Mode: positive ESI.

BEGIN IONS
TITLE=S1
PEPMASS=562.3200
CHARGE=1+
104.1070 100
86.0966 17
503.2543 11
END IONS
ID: Low-mass fragments fit 104.1070 C5H14NO+, 86.0966 C5H12N+. Often a marker: 104.1070 (choline), 86.0966 (leucine or isoleucine immonium); isomers are possible. Tentative formulas, best first: C27H48NO11+ (66% of fragment height). Elutes at 411 s.

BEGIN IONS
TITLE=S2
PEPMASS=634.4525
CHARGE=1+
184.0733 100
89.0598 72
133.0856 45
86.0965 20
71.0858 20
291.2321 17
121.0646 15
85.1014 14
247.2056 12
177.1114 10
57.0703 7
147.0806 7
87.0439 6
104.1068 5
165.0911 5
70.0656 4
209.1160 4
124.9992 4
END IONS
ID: Low-mass fragments fit 133.0856 C6H13O3+, 121.0646 C8H9O+, 104.1068 C5H14NO+, 89.0598 C4H9O2+, 87.0439 C4H7O2+, 86.0965 C5H12N+, 85.1014 C6H13+, 71.0858 C5H11+, 57.0703 C4H9+. Often a marker: 133.0856 (polyethylene glycol unit), 89.0598 (polyethylene glycol unit); isomers are possible. Elutes at 412 s.

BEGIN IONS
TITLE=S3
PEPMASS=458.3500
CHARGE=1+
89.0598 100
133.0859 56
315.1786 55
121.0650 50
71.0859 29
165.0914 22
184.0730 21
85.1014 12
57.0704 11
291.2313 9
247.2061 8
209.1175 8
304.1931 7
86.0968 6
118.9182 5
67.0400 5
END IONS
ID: Tentatively CCCCCCCCCc1ccc(OCCOCCOCCOCCOCCO)cc1 or a related isomer (C25H44O6, [M+NH4]+). Class: Benzene and substituted derivatives. Confidence 0.51. Elutes at 413 s.
Structure candidates for C25H44O6 [M+NH4]+, most likely first: CCCCCCC(C)(C)c1ccc(OCCOCCOCCOCCOCCO)cc1, p=0.28 | CCCCCCCCCc1ccc(OCCOCCOCCOCCOCCO)cc1, p=0.14 | none of these, p=0.58
Peaks: 57.0704: C4H9+ | 71.0859: C5H11+ | 85.1014: C6H13+ | 121.0650: C8H9O+ | 165.0914: C10H13O2+ | 184.0730: C9H12O4+• | 209.1175: C12H17O3+ | 247.2061: C17H27O+

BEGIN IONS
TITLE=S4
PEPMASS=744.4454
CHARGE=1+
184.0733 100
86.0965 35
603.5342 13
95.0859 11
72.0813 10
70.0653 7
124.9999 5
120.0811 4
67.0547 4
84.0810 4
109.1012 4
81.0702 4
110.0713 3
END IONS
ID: Low-mass fragments fit 95.0859 C7H11+, 86.0965 C5H12N+, 72.0813 C4H10N+, 70.0653 C4H8N+. Elutes at 414 s.

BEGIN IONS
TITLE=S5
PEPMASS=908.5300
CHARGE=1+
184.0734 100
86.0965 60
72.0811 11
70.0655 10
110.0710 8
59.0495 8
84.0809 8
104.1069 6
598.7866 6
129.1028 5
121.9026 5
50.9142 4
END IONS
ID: Low-mass fragments fit 129.1028 C6H13N2O+, 110.0710 C5H8N3+, 104.1069 C5H14NO+, 86.0965 C5H12N+, 84.0809 C5H10N+, 72.0811 C4H10N+, 70.0655 C4H8N+, 59.0495 C3H7O+. Elutes at 414 s.

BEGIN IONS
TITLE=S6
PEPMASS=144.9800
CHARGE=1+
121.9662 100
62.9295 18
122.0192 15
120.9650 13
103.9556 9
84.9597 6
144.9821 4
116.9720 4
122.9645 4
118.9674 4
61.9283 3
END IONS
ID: Reads as inorganic or metal-containing ion. Confidence 0.80. Elutes at 415 s.

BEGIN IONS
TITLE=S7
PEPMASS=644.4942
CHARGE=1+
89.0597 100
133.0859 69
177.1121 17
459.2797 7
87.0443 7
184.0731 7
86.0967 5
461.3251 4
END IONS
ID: Likely formula C32H66O11 ([M+NH4]+, ion C32H70NO11+). Class: Organooxygen compounds. Confidence 0.89. Elutes at 415 s.
Structure candidates for C32H66O11 [M+NH4]+, most likely first: CCCCCCCCCCCCOCCOCCOCCOCCOCCOCCOCCOCCOCCOCCO, p=0.37 | CC(C)CC(C)CC(CC(C)C)OCCOCCOCCOCCOCCOCCOCCOCCOCCOCCO, p=0.06 | CCCCCCCCCCC(C)OCCOCCOCCOCCOCCOCCOCCOCCOCCOCCO (in silico), p=0.04 | none of these, p=0.53
Peaks: 87.0443: C4H7O2+ | 89.0597: C4H9O2+ | 133.0859: C6H13O3+ | 177.1121: C8H17O4+ | 459.2797: C20H43O11+ (loss of C12H27N)

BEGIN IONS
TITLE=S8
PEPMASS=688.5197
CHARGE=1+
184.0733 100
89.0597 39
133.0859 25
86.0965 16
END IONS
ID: Low-mass fragments fit 133.0859 C6H13O3+, 89.0597 C4H9O2+, 86.0965 C5H12N+. Often a marker: 133.0859 (polyethylene glycol unit), 89.0597 (polyethylene glycol unit); isomers are possible. Elutes at 415 s.

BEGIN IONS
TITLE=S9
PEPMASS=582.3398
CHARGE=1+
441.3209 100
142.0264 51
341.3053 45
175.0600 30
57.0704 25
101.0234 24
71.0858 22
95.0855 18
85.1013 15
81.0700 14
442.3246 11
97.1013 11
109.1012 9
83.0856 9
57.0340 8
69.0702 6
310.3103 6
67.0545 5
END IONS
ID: Tentatively the lipid PE 22:1;O2 (C27H52NO10P, [M+H]+). Confidence 0.89. Elutes at 416 s.
Peaks: 57.0340: C3H5O+ | 57.0704: C4H9+ | 67.0545: C5H7+ | 69.0702: C5H9+ | 71.0858: C5H11+ | 81.0700: C6H9+ | 83.0856: C6H11+ | 85.1013: C6H13+ | 95.0855: C7H11+ | 97.1013: C7H13+ | 101.0234: C4H5O3+ | 109.1012: C8H13+ | 142.0264: C2H9NO4P+ | 175.0600: C7H11O5+ | 310.3103: C20H40NO+ | 341.3053: C21H41O3+ | 441.3209: C25H45O6+ (loss of C2H8NO4P)

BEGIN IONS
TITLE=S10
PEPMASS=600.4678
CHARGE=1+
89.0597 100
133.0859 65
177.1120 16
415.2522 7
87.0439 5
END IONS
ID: [M+NH4]+ of C30H62O10; probably Polidocanol, CCCCCCCCCCCCOCCOCCOCCOCCOCCOCCOCCOCCOCCO or a near isomer. Class: Organooxygen compounds. Confidence 0.86. Elutes at 416 s.
Structure candidates for C30H62O10 [M+NH4]+, most likely first: Polidocanol, CCCCCCCCCCCCOCCOCCOCCOCCOCCOCCOCCOCCOCCO, p=0.86 | none of these, p=0.14
Peaks: 87.0439: C4H7O2+ | 89.0597: C4H9O2+ | 133.0859: C6H13O3+ | 177.1120: C8H17O4+ | 415.2522: C18H39O10+ (loss of C12H27N)

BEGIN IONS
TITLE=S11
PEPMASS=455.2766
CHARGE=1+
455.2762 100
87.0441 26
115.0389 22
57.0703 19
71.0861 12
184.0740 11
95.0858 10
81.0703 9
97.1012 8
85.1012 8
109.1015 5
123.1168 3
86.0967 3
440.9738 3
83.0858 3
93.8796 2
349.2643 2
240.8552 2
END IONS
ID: Low-mass fragments fit 123.1168 C9H15+, 115.0389 C5H7O3+, 109.1015 C8H13+, 97.1012 C7H13+, 95.0858 C7H11+, 87.0441 C4H7O2+, 86.0967 C5H12N+, 85.1012 C6H13+, 83.0858 C6H11+, 81.0703 C6H9+, 71.0861 C5H11+, 57.0703 C4H9+. Elutes at 417 s.

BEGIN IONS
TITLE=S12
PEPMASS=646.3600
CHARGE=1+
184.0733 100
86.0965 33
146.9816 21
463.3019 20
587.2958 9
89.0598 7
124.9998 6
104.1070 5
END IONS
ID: Low-mass fragments fit 89.0598 C4H9O2+, 86.0965 C5H12N+. Elutes at 418 s.

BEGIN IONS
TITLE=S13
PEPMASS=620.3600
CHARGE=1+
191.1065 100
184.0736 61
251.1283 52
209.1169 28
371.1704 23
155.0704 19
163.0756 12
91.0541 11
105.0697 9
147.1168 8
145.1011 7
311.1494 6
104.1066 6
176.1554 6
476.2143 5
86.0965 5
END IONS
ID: Low-mass fragments fit 155.0704 C8H11O3+, 147.1168 C11H15+, 145.1011 C11H13+, 105.0697 C8H9+, 104.1066 C5H14NO+, 91.0541 C7H7+, 86.0965 C5H12N+. Elutes at 419 s.

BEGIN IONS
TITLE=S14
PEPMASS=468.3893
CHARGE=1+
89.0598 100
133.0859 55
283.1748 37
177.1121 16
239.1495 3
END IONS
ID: Likely formula C24H50O7 ([M+NH4]+, ion C24H54NO7+). Class: Organooxygen compounds. Confidence 0.84. Elutes at 419 s.
Structure candidates for C24H50O7 [M+NH4]+, most likely first: Hexaethylene glycol monododecyl ether, CCCCCCCCCCCCOCCOCCOCCOCCOCCOCCO, p=0.38 | CCCCCCCCCCC(C)OCCOCCOCCOCCOCCOCCO (in silico), p=0.05 | none of these, p=0.57
Peaks: 283.1748: C12H27O7+ (loss of C12H27N)

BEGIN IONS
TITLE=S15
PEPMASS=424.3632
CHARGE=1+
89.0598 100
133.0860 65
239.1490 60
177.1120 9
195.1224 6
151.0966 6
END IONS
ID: [M+NH4]+ of C22H46O6; probably Laureth-5, CCCCCCCCCCCCOCCOCCOCCOCCOCCO or a near isomer. Class: Organooxygen compounds. Confidence 0.78. Elutes at 419 s.
Structure candidates for C22H46O6 [M+NH4]+, most likely first: Laureth-5, CCCCCCCCCCCCOCCOCCOCCOCCOCCO, p=0.49 | CCCCCCCCCCC(C)OCCOCCOCCOCCOCCO, p=0.17 | CCCCCCCCCC(CC)OCCOCCOCCOCCOCCO, p=0.09 | CCCCCCCC(CCCC)OCCOCCOCCOCCOCCO, p=0.04 | none of these, p=0.21
Peaks: 151.0966: C6H15O4+ | 195.1224: C8H19O5+ | 239.1490: C10H23O6+ (loss of C12H27N)

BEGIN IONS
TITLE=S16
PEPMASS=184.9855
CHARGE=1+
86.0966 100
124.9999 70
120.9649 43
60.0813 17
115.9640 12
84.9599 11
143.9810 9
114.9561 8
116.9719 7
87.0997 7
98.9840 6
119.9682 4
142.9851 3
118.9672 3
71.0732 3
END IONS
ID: Reads as inorganic or metal-containing ion. Confidence 0.80. Elutes at 420 s.

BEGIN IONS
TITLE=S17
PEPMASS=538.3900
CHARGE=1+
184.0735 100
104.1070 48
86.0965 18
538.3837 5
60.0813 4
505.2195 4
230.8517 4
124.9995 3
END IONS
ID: Low-mass fragments fit 104.1070 C5H14NO+, 86.0965 C5H12N+. Often a marker: 104.1070 (choline); isomers are possible. Tentative formulas, best first: C34H52NO4+ (74% of fragment height). Elutes at 424 s.

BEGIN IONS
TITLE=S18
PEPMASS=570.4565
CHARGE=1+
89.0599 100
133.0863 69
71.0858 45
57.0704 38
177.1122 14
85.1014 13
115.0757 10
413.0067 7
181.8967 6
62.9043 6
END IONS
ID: Tentatively CCCCCCCCCCCCCOCCOCCOCCOCCOCCOCCOCCOCCO or a related isomer (C29H60O9, [M+NH4]+). Class: Organooxygen compounds. Confidence 0.54. Elutes at 425 s.
Structure candidates for C29H60O9 [M+NH4]+, most likely first: CCCCCCCCCCCCCOCCOCCOCCOCCOCCOCCOCCOCCO, p=0.54 | CC(C)CCCCCCCCCCOCCOCCOCCOCCOCCOCCOCCOCCO, p=0.05 | CCCCCCCCCCCC(C)OCCOCCOCCOCCOCCOCCOCCOCCO, p=0.04 | none of these, p=0.37
Peaks: 57.0704: C4H9+ | 71.0858: C5H11+ | 85.1014: C6H13+ | 89.0599: C4H9O2+ | 115.0757: C6H11O2+ | 133.0863: C6H13O3+ | 177.1122: C8H17O4+

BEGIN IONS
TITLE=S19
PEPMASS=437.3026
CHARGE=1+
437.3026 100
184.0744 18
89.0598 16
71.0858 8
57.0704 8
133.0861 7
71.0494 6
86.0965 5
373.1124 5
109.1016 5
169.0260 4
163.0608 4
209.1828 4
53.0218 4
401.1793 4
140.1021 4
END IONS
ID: Low-mass fragments fit 133.0861 C6H13O3+, 109.1016 C8H13+, 89.0598 C4H9O2+, 86.0965 C5H12N+, 71.0858 C5H11+, 71.0494 C4H7O+, 57.0704 C4H9+. Often a marker: 133.0861 (polyethylene glycol unit), 89.0598 (polyethylene glycol unit); isomers are possible. Elutes at 426 s.

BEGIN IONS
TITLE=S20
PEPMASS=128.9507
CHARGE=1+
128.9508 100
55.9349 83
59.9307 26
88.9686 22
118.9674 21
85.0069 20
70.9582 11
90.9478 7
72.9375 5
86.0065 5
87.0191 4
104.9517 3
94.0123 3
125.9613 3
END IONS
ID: Reads as inorganic or metal-containing ion. Confidence 0.80. Elutes at 427 s.

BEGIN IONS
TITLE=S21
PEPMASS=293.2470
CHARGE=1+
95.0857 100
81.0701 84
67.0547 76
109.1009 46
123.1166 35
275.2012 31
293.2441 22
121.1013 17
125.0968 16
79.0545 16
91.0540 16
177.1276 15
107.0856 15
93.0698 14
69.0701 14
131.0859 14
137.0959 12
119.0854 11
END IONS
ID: Tentatively the lipid FA 18:3 methyl ester (C19H32O2, [M+H]+). Confidence 0.56. Elutes at 427 s.
Peaks: 67.0547: C5H7+ | 69.0701: C5H9+ | 79.0545: C6H7+ | 81.0701: C6H9+ | 91.0540: C7H7+ | 93.0698: C7H9+ | 95.0857: C7H11+ (loss of C12H22O2) | 107.0856: C8H11+ (loss of C11H22O2) | 109.1009: C8H13+ (loss of C11H20O2) | 119.0854: C9H11+ (loss of C10H22O2) | 121.1013: C9H13+ (loss of C10H20O2) | 123.1166: C9H15+ (loss of C10H18O2) | 125.0968: C8H13O+ (loss of C11H20O) | 131.0859: C10H11+ (loss of C9H22O2) | 137.0959: C9H13O+ (loss of C10H20O) | 177.1276: C12H17O+ (loss of C7H16O) | 293.2441: C19H33O2+ (precursor)

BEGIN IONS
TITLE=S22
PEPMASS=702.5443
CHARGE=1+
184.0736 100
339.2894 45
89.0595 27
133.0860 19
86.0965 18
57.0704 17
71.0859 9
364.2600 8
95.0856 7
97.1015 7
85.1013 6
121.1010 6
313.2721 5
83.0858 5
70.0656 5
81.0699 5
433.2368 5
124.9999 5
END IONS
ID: Best ion formula, uncertain: C39H77NO7P+. Class: Glycerophospholipids. Confidence 0.75. Elutes at 428 s.
Peaks: 57.0704: C4H9+ | 70.0656: C4H8N+ | 71.0859: C5H11+ | 81.0699: C6H9+ | 83.0858: C6H11+ | 85.1013: C6H13+ | 86.0965: C5H12N+ | 95.0856: C7H11+ | 97.1015: C7H13+ | 121.1010: C9H13+ | 124.9999: C2H6O4P+ | 184.0736: C5H15NO4P+ | 339.2894: C21H39O3+ | 364.2600: C18H39NO4P+ | 433.2368: C21H38O7P+

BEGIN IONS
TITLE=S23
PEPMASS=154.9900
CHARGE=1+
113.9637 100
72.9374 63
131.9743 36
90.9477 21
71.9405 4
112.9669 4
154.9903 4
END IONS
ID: Reads as inorganic or metal-containing ion. Confidence 0.80. Elutes at 428 s.

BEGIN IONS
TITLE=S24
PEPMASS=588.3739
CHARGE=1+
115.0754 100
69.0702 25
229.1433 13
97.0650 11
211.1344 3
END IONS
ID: Low-mass fragments fit 115.0754 C6H11O2+, 97.0650 C6H9O+, 69.0702 C5H9+. Elutes at 429 s.

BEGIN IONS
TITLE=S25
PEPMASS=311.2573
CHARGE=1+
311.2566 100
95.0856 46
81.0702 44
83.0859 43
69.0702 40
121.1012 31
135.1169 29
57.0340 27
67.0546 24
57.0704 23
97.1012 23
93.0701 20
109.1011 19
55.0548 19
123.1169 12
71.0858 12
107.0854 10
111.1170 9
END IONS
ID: Tentatively the lipid MG 16:1 (C19H36O4, [M+H-H2O]+). Confidence 0.53. Elutes at 429 s.
Peaks: 55.0548: C4H7+ | 57.0340: C3H5O+ | 57.0704: C4H9+ | 67.0546: C5H7+ | 69.0702: C5H9+ | 71.0858: C5H11+ | 81.0702: C6H9+ | 83.0859: C6H11+ | 93.0701: C7H9+ | 95.0856: C7H11+ | 97.1012: C7H13+ | 107.0854: C8H11+ | 109.1011: C8H13+ | 111.1170: C8H15+ | 121.1012: C9H13+ (loss of C10H22O3) | 123.1169: C9H15+ (loss of C10H20O3) | 135.1169: C10H15+ (loss of C9H20O3) | 311.2566: C19H35O3+ (precursor)

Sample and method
Organism: Mus musculus
Mass spectrometer: Q Exactive
Preparation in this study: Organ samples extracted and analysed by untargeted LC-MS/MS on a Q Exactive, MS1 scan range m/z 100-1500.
Sex: female
Material: heart
Dataset: ABX 3D Mouse Plates 22-28
